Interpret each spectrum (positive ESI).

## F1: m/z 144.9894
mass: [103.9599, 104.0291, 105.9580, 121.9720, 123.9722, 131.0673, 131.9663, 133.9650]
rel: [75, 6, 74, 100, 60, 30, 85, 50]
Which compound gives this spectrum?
Reads as inorganic or metal-containing ion. RT = 12.3 min

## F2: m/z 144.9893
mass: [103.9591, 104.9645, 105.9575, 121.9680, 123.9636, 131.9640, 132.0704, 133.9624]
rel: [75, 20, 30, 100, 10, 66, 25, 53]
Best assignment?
Reads as inorganic or metal-containing ion. RT = 11.2 min

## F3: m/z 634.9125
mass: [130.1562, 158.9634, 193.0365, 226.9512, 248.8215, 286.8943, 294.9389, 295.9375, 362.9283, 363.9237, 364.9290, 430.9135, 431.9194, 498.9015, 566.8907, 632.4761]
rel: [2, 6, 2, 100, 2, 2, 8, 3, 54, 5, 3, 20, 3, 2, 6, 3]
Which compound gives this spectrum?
Reads as inorganic or metal-containing ion. RT = 13.2 min

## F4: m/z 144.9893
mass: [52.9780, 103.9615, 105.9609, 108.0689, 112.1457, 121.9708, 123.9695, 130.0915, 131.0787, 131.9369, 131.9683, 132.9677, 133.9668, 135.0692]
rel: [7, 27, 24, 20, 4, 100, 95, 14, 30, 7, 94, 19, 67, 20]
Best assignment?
Reads as inorganic or metal-containing ion. RT = 12.3 min

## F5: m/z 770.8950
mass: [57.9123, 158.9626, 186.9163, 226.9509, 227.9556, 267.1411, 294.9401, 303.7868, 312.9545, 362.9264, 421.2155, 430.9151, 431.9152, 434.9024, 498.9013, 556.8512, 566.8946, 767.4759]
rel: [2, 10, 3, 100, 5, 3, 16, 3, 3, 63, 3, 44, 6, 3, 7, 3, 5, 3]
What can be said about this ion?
Reads as salt cluster ion (C12H22O20P2Na8K+). RT = 13.2 min

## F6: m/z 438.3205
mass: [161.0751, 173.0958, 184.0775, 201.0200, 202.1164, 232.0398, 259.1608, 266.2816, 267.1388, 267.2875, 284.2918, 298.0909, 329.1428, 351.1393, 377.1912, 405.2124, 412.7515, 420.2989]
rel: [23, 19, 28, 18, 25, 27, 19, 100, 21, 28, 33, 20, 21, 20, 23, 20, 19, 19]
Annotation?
Assigned ions: 284.2918 C18H38NO+, 266.2816 C18H36N+, 184.0775 C12H10NO+. Ion formula probably C25H44NO5+. Some main peaks are unassigned, so the spectrum may be mixed. RT = 6.8 min

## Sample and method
Listed for the study as a whole: Acropora, Porites
Acquired on: maXis
Study design: Coral holobionts on remote reef islands were sampled along transects across the interface with competing algae or other corals. Samples A to E run from coral, through the interaction zone, into the competitor. The study tests how self versus non-self interactions change the coral metabolome.
Run details: transect sample: A; method: maXis qTOF positive mode; setting: Vostok island; material: coral or algae tissue disc; extract: 70% methanol
Study: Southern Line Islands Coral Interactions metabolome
